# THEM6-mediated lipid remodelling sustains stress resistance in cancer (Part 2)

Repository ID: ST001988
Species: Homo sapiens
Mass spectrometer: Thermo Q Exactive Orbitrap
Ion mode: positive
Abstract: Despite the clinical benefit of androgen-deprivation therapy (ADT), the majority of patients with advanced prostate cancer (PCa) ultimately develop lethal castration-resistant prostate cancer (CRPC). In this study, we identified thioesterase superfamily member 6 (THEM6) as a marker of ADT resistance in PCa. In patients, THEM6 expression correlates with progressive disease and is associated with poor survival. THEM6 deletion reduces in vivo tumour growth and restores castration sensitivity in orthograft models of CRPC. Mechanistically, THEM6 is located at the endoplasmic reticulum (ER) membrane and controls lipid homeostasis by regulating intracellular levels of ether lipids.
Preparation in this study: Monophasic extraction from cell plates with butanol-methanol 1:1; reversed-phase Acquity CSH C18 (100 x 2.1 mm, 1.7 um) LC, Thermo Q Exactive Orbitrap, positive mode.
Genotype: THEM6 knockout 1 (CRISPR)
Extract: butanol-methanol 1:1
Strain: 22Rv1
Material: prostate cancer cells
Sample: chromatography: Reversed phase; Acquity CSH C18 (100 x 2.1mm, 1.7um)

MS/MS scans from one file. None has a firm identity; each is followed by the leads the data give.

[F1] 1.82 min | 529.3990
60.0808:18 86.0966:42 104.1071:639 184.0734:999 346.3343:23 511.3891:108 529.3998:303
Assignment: Tentative formulas, best first: C32H53N2O4+ (score 0.54, explains 100%); C25H58N2O7P+ (score 0.27, explains 100%). Assuming C32H53N2O4+: peaks explained: 511.3891 C32H51N2O3+, 104.1071 C5H14NO+, 86.0966 C5H12N+. Neutral losses: H2O to 511.3891.

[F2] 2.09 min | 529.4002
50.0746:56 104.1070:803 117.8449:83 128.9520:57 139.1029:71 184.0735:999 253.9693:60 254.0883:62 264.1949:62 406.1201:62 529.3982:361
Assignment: Tentative formulas, best first: C32H53N2O4+ (score 0.17, explains 48%). Fragments with one fitting formula: 104.1070 C5H14NO+.

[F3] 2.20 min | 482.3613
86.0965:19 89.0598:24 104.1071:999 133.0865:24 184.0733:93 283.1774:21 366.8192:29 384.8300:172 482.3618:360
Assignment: Ion C24H53NO6P+, likely [M+H]+ of C24H52NO6P; structure open. Class: Glycerophospholipids.
Annotated peaks: 104.1071 C5H14NO+ | 184.0733 C5H15NO4P+ | 482.3618 C24H53NO6P+ precursor

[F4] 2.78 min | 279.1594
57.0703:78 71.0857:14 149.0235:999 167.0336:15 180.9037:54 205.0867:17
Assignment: Tentatively Dibutyl phthalate, CCCCOC(=O)c1ccccc1C(=O)OCCCC or a related isomer (C16H22O4, [M+H]+). Class: Benzene and substituted derivatives.
Structure candidates for C16H22O4 [M+H]+, most likely first: 67% Dibutyl phthalate, CCCCOC(=O)c1ccccc1C(=O)OCCCC | 9% Diisobutyl phthalate, CC(C)COC(=O)c1ccccc1C(=O)OCC(C)C | 24% something else
Annotated peaks: 57.0703 C4H9+ | 149.0235 C8H5O3+ (C8H18O lost)

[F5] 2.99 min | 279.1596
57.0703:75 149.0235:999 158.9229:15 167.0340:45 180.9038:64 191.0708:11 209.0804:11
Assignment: Tentatively MEHP, CCCCC(CC)COC(=O)c1ccccc1C(=O)O (C16H22O4, [M+H]+). Class: Benzene and substituted derivatives.
Structure candidates for C16H22O4 [M+H]+, most likely first: 65% MEHP, CCCCC(CC)COC(=O)c1ccccc1C(=O)O | 4% Octyl hydrogen phthalate, CCCCCCCCOC(=O)c1ccccc1C(=O)O | 31% something else
Annotated peaks: 57.0703 C4H9+ | 149.0235 C8H5O3+ (C8H18O lost) | 167.0340 C8H7O4+ (C8H16 lost)

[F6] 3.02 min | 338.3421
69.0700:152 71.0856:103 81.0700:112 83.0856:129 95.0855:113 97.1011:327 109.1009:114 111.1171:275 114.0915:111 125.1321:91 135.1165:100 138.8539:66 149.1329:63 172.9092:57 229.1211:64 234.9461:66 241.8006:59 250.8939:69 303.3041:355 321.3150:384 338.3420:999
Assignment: Tentatively the lipid FA 22:1 amide (C22H43NO, [M+H]+).
Annotated peaks: 69.0700 C5H9+ | 71.0856 C5H11+ | 81.0700 C6H9+ | 83.0856 C6H11+ | 95.0855 C7H11+ | 97.1011 C7H13+ | 109.1009 C8H13+ | 111.1171 C8H15+ | 114.0915 C6H12NO+ | 125.1321 C9H17+ | 135.1165 C10H15+ | 149.1329 C11H17+ (C11H27NO lost) | 303.3041 C22H39+ (H2O + NH3 lost) | 321.3150 C22H41O+ (NH3 lost) | 338.3420 C22H44NO+ precursor

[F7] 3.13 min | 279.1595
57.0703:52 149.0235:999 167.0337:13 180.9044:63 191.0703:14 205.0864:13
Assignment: Tentatively Dibutyl phthalate, CCCCOC(=O)c1ccccc1C(=O)OCCCC or a related isomer (C16H22O4, [M+H]+). Class: Benzene and substituted derivatives.
Structure candidates for C16H22O4 [M+H]+, most likely first: 67% Dibutyl phthalate, CCCCOC(=O)c1ccccc1C(=O)OCCCC | 9% Diisobutyl phthalate, CC(C)COC(=O)c1ccccc1C(=O)OCC(C)C | 24% something else
Annotated peaks: 57.0703 C4H9+ | 149.0235 C8H5O3+ (C8H18O lost)

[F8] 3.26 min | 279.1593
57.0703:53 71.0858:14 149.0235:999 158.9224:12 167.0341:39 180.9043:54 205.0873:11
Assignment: Tentatively MEHP, CCCCC(CC)COC(=O)c1ccccc1C(=O)O (C16H22O4, [M+H]+). Class: Benzene and substituted derivatives.
Structure candidates for C16H22O4 [M+H]+, most likely first: 66% MEHP, CCCCC(CC)COC(=O)c1ccccc1C(=O)O | 4% Octyl hydrogen phthalate, CCCCCCCCOC(=O)c1ccccc1C(=O)O | 30% something else
Annotated peaks: 57.0703 C4H9+ | 149.0235 C8H5O3+ (C8H18O lost)

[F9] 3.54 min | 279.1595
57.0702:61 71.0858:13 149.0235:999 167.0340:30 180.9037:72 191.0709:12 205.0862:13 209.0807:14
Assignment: Tentatively MEHP, CCCCC(CC)COC(=O)c1ccccc1C(=O)O (C16H22O4, [M+H]+). Class: Benzene and substituted derivatives.
Structure candidates for C16H22O4 [M+H]+, most likely first: 65% MEHP, CCCCC(CC)COC(=O)c1ccccc1C(=O)O | 4% Octyl hydrogen phthalate, CCCCCCCCOC(=O)c1ccccc1C(=O)O | 31% something else
Annotated peaks: 57.0702 C4H9+ | 149.0235 C8H5O3+ (C8H18O lost)

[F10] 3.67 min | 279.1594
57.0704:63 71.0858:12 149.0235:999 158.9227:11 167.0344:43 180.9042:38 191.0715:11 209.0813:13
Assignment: Tentatively MEHP, CCCCC(CC)COC(=O)c1ccccc1C(=O)O (C16H22O4, [M+H]+). Class: Benzene and substituted derivatives.
Structure candidates for C16H22O4 [M+H]+, most likely first: 66% MEHP, CCCCC(CC)COC(=O)c1ccccc1C(=O)O | 4% Octyl hydrogen phthalate, CCCCCCCCOC(=O)c1ccccc1C(=O)O | 30% something else
Annotated peaks: 57.0704 C4H9+ | 149.0235 C8H5O3+ (C8H18O lost) | 167.0344 C8H7O4+ (C8H16 lost)

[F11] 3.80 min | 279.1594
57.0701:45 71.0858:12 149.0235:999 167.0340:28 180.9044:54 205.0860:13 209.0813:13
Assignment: Tentatively MEHP, CCCCC(CC)COC(=O)c1ccccc1C(=O)O (C16H22O4, [M+H]+). Class: Benzene and substituted derivatives.
Structure candidates for C16H22O4 [M+H]+, most likely first: 65% MEHP, CCCCC(CC)COC(=O)c1ccccc1C(=O)O | 4% Octyl hydrogen phthalate, CCCCCCCCOC(=O)c1ccccc1C(=O)O | 31% something else
Annotated peaks: 57.0701 C4H9+ | 149.0235 C8H5O3+ (C8H18O lost)

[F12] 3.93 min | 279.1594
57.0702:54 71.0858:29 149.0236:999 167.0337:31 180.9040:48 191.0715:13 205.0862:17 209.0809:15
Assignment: Tentatively MEHP, CCCCC(CC)COC(=O)c1ccccc1C(=O)O (C16H22O4, [M+H]+). Class: Benzene and substituted derivatives.
Structure candidates for C16H22O4 [M+H]+, most likely first: 66% MEHP, CCCCC(CC)COC(=O)c1ccccc1C(=O)O | 4% Octyl hydrogen phthalate, CCCCCCCCOC(=O)c1ccccc1C(=O)O | 30% something else
Annotated peaks: 57.0702 C4H9+ | 149.0236 C8H5O3+ (C8H18O lost)

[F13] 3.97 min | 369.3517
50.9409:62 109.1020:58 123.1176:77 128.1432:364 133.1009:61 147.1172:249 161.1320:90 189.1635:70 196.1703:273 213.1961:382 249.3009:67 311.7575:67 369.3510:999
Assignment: Composition C27H45+; not identified further. This scan alone may not settle the call.

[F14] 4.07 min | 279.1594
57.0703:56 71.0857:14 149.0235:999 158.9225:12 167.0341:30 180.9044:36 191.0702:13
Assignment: Tentatively MEHP, CCCCC(CC)COC(=O)c1ccccc1C(=O)O (C16H22O4, [M+H]+). Class: Benzene and substituted derivatives.
Structure candidates for C16H22O4 [M+H]+, most likely first: 66% MEHP, CCCCC(CC)COC(=O)c1ccccc1C(=O)O | 4% Octyl hydrogen phthalate, CCCCCCCCOC(=O)c1ccccc1C(=O)O | 30% something else
Annotated peaks: 57.0703 C4H9+ | 149.0235 C8H5O3+ (C8H18O lost)

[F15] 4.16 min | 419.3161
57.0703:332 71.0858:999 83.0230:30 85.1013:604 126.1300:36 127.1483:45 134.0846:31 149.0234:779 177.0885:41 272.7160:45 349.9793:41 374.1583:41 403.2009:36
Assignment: Tentative formulas, best first: C26H43O4+ (score 0.88, explains 69%). If right, neutral C26H42O4, [M+H]+. Assuming C26H43O4+: fragments: 149.0234 C8H5O3+, 127.1483 C9H19+, 85.1013 C6H13+, 71.0858 C5H11+, 57.0703 C4H9+.
